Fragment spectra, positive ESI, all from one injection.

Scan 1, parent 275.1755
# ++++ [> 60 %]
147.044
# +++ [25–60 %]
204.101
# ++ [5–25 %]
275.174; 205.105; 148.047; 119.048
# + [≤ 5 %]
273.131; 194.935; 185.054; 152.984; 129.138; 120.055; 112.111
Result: Likely O=C(C=Cc1ccc(O)cc1)NCCCN1CCCC1 (C16H22N2O2, [M+H]+). Retention 2.2 min.
Peaks:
- m/z 147.044 C9H7O2+ coumaroyl acylium
- m/z 204.101 C12H14NO2+ (loss of C4H9N)
- m/z 275.174 precursor
Candidates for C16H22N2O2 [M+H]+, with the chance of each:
- O=C(C=Cc1ccc(O)cc1)NCCCN1CCCC1: 0.74
- none of these: 0.26

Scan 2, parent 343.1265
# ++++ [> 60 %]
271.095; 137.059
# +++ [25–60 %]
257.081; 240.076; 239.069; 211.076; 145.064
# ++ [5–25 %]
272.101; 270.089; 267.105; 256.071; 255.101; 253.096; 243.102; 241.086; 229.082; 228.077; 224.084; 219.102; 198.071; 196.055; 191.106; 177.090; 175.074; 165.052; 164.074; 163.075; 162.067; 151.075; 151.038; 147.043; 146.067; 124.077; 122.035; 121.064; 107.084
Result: Small ions: 151.075 C9H11O2+, 122.035 C5H4N3O+. No confident formula. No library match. Retention 2.8 min.

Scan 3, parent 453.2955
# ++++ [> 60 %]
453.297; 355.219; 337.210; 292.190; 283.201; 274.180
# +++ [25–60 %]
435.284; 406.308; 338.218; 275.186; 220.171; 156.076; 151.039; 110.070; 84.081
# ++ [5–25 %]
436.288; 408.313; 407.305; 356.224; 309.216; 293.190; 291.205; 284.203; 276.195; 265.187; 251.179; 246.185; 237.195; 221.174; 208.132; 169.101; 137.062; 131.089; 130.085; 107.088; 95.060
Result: Precursor loses H2O to 435.284. Small ions: 169.101 C13H13+, 156.076 C6H10N3O2+, 95.060 C5H7N2+, 84.081 C5H10N+. Commonly read as 84.081 (lysine or pipecolate immonium), though other structures fit. No confident formula. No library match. Retention 3.0 min.

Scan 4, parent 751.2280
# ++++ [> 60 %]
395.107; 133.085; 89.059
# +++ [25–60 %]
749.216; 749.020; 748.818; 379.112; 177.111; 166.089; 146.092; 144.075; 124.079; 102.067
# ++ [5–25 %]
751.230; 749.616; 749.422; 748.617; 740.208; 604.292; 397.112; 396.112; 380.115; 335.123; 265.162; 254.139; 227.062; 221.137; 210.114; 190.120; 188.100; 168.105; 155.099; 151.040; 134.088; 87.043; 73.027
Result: Small ions: 146.092 C5H12N3O2+, 89.059 C4H9O2+, 87.043 C4H7O2+. Commonly read as 89.059 (polyethylene glycol unit), though other structures fit. No confident formula. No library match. Retention 3.3 min.

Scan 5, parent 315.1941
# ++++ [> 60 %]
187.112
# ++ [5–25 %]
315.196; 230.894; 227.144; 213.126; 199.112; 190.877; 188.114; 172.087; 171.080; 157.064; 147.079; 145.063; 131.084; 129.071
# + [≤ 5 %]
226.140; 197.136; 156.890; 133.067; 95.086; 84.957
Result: Best ion formula, uncertain: C18H28NaO3+. Another ion of the same compound would help confirm this. Retention 4.6 min.
Peaks:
- m/z 145.063 C8H10NaO+ (loss of C10H18O2)
- m/z 147.079 C10H11O+ (loss of C8H17NaO2)
- m/z 157.064 C11H9O+ (loss of C7H19NaO2)
- m/z 171.080 C12H11O+ (loss of C6H17NaO2)
- m/z 187.112 C13H15O+ (loss of C5H13NaO2)
- m/z 213.126 C15H17O+ (loss of C3H11NaO2)
- m/z 315.196 precursor

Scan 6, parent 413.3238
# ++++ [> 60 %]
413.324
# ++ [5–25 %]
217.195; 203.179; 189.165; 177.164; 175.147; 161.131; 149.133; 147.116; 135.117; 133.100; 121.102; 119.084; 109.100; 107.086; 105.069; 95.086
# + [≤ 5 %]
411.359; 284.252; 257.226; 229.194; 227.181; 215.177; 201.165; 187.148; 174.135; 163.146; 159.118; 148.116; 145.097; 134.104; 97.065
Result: Small ions: 147.116 C11H15+, 145.097 C6H13N2O2+, 133.100 C10H13+, 109.100 C8H13+, 107.086 C8H11+, 105.069 C8H9+, 97.065 C6H9O+. No confident formula. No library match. Retention 6.5 min.

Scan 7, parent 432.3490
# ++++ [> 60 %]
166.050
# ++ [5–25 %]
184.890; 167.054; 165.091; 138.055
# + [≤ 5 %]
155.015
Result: Likely formula C27H45NO3 ([M+H]+, ion C27H46NO3+). Retention 7.5 min.
Peaks:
- m/z 138.055 C7H8NO2+
- m/z 165.091 C10H13O2+
- m/z 166.050 C8H8NO3+

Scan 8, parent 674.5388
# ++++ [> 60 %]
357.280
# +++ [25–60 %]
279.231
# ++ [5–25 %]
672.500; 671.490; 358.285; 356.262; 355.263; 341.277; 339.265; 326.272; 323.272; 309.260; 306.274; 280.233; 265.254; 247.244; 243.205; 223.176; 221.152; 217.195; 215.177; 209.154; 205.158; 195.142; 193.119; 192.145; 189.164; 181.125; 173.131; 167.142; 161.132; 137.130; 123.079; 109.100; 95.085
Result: Small ions: 161.132 C12H17+, 109.100 C8H13+, 95.085 C7H11+. No confident formula. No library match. Retention 8.4 min.

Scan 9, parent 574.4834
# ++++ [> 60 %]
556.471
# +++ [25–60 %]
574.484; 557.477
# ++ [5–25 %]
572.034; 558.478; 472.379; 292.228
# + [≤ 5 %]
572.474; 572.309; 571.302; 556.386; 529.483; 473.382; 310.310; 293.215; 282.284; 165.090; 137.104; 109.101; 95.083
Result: Best ion formula, uncertain: C36H64NO4+. Retention 9.0 min.
Peaks:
- m/z 292.228 C18H30NO2+
- m/z 310.310 C20H40NO+
- m/z 472.379 C30H50NO3+ (loss of C6H14O)
- m/z 556.471 C36H62NO3+ (loss of H2O)
- m/z 574.484 precursor
